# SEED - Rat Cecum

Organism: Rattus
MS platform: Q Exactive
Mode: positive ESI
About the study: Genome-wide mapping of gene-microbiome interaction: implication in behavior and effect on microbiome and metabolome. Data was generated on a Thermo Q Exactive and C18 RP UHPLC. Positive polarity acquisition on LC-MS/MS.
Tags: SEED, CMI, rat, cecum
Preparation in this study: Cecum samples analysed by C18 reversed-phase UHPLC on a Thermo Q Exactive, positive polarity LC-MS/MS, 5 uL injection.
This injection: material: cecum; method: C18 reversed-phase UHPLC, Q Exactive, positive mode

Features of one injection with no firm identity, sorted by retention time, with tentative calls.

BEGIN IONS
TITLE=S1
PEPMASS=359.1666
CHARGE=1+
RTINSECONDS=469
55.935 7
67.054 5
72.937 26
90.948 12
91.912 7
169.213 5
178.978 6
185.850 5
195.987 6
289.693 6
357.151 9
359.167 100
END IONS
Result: Likely iron adduct ion: FeC17H34NOCl+. This scan alone may not settle the call. Confidence 0.73.

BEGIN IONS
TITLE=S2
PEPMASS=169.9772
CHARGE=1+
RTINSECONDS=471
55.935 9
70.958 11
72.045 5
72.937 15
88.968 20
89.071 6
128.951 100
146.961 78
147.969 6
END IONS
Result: Reads as inorganic or metal-containing ion. Confidence 0.80.

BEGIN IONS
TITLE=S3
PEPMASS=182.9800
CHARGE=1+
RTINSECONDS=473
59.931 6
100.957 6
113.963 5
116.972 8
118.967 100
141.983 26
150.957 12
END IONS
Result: Reads as inorganic or metal-containing ion. Confidence 0.80.

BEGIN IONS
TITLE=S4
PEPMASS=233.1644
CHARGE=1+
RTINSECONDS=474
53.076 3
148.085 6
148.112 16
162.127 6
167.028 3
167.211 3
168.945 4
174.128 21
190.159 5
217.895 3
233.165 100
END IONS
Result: Likely formula C14H20N2O ([M+H]+, ion C14H21N2O+). Confidence 0.77.
Fragment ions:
m/z 148.112 C10H14N+ loss of C4H7NO
m/z 162.127 C11H16N+ loss of C3H5NO
m/z 174.128 C12H16N+ loss of C2H5NO
m/z 190.159 C13H20N+ loss of HNCO
m/z 233.165 C14H21N2O+ precursor

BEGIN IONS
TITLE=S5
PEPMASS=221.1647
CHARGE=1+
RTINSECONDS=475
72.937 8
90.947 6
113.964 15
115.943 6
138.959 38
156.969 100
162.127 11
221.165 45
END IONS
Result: Reads as inorganic or metal-containing ion. Confidence 0.80.

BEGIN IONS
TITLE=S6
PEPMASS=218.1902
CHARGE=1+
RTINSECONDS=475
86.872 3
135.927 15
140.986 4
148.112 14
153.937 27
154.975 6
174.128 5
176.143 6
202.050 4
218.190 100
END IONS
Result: Best ion formula, uncertain: C15H24N+.

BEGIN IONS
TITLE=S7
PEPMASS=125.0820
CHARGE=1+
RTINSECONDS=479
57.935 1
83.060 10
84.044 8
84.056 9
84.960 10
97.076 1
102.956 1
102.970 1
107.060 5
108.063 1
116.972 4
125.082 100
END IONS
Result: Best ion formula, uncertain: C5H9N4+.

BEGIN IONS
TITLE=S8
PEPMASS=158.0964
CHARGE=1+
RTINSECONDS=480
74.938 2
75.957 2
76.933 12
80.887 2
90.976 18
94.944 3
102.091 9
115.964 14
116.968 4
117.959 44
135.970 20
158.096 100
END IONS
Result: Reads as inorganic or metal-containing ion. Confidence 0.80.

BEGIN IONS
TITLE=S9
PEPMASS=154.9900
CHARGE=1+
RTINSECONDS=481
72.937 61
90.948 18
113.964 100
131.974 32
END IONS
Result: Reads as inorganic or metal-containing ion. Confidence 0.80.

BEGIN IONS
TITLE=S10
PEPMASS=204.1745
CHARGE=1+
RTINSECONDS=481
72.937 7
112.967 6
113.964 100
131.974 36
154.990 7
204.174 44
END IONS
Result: Best ion formula, uncertain: C14H22N+. This ion alone may not settle the call. Some main peaks are unassigned, so the spectrum may be mixed.

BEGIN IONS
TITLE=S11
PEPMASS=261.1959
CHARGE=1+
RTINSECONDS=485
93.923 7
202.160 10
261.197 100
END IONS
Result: Likely formula C16H24N2O ([M+H]+, ion C16H25N2O+). This scan alone may not settle the call. Confidence 0.74.
Fragment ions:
m/z 202.160 C14H20N+ loss of C2H5NO
m/z 261.197 C16H25N2O+ precursor

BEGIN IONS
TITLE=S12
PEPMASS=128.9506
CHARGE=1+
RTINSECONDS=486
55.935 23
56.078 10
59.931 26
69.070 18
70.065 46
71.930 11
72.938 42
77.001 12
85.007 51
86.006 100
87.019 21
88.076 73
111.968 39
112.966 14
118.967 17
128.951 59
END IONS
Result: Reads as inorganic or metal-containing ion. This scan alone may not settle the call. Confidence 0.78.

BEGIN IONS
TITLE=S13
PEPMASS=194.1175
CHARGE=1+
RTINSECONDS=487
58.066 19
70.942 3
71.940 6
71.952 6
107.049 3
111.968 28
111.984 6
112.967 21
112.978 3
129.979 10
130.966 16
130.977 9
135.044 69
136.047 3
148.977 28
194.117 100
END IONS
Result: Likely formula C11H16NO2 ([M]+, ion C11H16NO2+).

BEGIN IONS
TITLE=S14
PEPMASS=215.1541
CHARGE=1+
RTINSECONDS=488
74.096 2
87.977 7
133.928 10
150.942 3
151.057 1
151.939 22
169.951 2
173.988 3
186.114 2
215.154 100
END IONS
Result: Reads as inorganic or metal-containing ion. Confidence 0.80.

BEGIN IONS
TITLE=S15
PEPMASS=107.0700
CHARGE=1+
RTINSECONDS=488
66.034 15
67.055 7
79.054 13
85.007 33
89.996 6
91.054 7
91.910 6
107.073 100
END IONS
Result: Formula: undetermined. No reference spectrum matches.

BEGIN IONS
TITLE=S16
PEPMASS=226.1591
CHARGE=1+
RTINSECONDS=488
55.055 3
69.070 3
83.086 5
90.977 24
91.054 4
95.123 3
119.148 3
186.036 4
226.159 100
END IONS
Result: Small ions: 91.054 C7H7+, 69.070 C5H9+, 55.055 C4H7+. Commonly read as 91.054 (benzyl or tropylium), though other structures fit. Formula: undetermined. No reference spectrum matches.

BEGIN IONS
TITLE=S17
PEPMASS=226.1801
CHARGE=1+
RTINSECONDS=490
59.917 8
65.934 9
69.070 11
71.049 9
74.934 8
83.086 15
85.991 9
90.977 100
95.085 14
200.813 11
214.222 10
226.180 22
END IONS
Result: Best ion formula, uncertain: C13H24NO2+. This scan alone may not settle the call.

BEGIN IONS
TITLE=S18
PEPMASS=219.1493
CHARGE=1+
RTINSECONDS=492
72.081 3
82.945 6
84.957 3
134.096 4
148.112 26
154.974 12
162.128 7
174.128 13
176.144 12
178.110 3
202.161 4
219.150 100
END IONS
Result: Likely formula C13H18N2O ([M+H]+, ion C13H19N2O+). Confidence 0.83.
Fragment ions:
m/z 72.081 C4H10N+
m/z 134.096 C9H12N+ loss of C4H7NO
m/z 148.112 C10H14N+ loss of C3H5NO
m/z 162.128 C11H16N+ loss of C2H3NO
m/z 174.128 C12H16N+ loss of CH3NO
m/z 176.144 C12H18N+ loss of HNCO
m/z 178.110 C10H14N2O+•
m/z 219.150 C13H19N2O+ precursor

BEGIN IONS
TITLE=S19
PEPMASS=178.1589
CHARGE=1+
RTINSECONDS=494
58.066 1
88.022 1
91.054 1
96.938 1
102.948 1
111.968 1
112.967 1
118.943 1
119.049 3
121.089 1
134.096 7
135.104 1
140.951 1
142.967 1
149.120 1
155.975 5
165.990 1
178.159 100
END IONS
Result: Best ion formula, uncertain: C12H20N+.

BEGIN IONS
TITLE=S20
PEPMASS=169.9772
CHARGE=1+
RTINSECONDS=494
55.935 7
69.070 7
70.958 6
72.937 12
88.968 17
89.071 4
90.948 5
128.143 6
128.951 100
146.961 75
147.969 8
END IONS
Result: Reads as inorganic or metal-containing ion. Confidence 0.80.

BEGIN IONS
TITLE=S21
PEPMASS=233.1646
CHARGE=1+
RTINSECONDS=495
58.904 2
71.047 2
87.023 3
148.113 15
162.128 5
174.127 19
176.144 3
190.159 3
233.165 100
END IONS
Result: Likely formula C14H20N2O ([M+H]+, ion C14H21N2O+). Confidence 0.80.
Fragment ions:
m/z 148.113 C10H14N+ loss of C4H7NO
m/z 162.128 C11H16N+ loss of C3H5NO
m/z 174.127 C12H16N+ loss of C2H5NO
m/z 176.144 C12H18N+ loss of C2H3NO
m/z 190.159 C13H20N+ loss of HNCO
m/z 233.165 C14H21N2O+ precursor

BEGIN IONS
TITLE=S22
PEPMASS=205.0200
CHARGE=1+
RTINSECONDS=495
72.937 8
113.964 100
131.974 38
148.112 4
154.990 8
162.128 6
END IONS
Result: Reads as inorganic or metal-containing ion. Confidence 0.80.

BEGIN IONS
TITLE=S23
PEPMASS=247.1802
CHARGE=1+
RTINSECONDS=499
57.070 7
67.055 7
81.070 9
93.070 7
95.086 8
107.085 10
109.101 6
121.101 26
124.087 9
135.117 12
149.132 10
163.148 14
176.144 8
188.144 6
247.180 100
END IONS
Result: Best ion formula, uncertain: C15H23N2O+. Confidence 0.62.
Fragment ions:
m/z 57.070 C4H9+
m/z 67.055 C5H7+
m/z 81.070 C6H9+
m/z 93.070 C7H9+
m/z 95.086 C7H11+
m/z 107.085 C8H11+
m/z 109.101 C8H13+
m/z 121.101 C9H13+
m/z 135.117 C10H15+
m/z 149.132 C11H17+ loss of C4H6N2O
m/z 163.148 C12H19+ loss of C3H4N2O
m/z 176.144 C12H18N+ loss of C3H5NO
m/z 188.144 C13H18N+ loss of C2H5NO
m/z 247.180 C15H23N2O+ precursor

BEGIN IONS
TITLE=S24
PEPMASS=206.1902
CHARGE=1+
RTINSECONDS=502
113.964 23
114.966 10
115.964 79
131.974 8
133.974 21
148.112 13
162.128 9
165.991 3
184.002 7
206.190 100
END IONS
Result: Small ions: 162.128 C11H16N+, 148.112 C10H14N+. Formula: undetermined. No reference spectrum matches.

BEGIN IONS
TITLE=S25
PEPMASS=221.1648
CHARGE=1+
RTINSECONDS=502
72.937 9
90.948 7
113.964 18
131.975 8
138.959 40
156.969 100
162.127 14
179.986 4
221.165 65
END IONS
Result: Reads as inorganic or metal-containing ion. Confidence 0.80.
